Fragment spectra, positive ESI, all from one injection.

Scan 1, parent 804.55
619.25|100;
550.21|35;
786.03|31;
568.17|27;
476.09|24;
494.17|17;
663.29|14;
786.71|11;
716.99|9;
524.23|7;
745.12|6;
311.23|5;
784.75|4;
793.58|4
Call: Best ion formula, uncertain: C46H79NO8P+. Elutes at 1070 s.

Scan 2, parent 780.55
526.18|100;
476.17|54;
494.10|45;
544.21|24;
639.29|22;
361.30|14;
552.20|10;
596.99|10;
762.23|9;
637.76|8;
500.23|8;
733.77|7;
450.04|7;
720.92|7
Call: Best ion formula, uncertain: C44H79NO8P+. Elutes at 1111 s.

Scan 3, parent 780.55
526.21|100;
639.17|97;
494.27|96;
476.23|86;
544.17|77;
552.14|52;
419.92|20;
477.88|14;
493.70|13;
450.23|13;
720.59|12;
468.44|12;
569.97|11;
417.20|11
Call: Best ion formula, uncertain: C44H79NO8P+. Elutes at 1124 s.

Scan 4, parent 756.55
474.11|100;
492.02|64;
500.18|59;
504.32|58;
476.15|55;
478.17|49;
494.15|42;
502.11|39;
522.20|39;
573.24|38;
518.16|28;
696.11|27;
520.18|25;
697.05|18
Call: Best ion formula, uncertain: C42H79NO8P+. Elutes at 1203 s.

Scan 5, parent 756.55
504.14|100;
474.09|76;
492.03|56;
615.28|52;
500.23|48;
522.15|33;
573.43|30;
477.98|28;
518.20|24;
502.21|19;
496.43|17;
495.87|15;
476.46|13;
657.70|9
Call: Best ion formula, uncertain: C42H79NO8P+. Elutes at 1230 s.

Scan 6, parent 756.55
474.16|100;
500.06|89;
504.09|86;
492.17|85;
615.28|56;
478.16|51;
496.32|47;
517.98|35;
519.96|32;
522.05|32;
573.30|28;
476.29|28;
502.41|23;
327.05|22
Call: Best ion formula, uncertain: C42H79NO8P+. Elutes at 1232 s.

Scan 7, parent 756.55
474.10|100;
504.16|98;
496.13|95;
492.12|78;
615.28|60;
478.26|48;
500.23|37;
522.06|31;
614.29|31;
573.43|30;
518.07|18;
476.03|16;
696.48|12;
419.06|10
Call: Best ion formula, uncertain: C42H79NO8P+. Elutes at 1240 s.

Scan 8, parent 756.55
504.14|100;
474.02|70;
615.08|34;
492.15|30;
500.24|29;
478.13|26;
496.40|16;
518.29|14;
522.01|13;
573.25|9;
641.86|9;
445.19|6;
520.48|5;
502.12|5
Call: Best ion formula, uncertain: C42H79NO8P+. Elutes at 1242 s.

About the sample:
Organism: Homo sapiens
Preparation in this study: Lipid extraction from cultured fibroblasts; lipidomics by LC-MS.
Material: fibroblast cells
Genotype: PEX11 knockdown
Treatment: mock infection
Project: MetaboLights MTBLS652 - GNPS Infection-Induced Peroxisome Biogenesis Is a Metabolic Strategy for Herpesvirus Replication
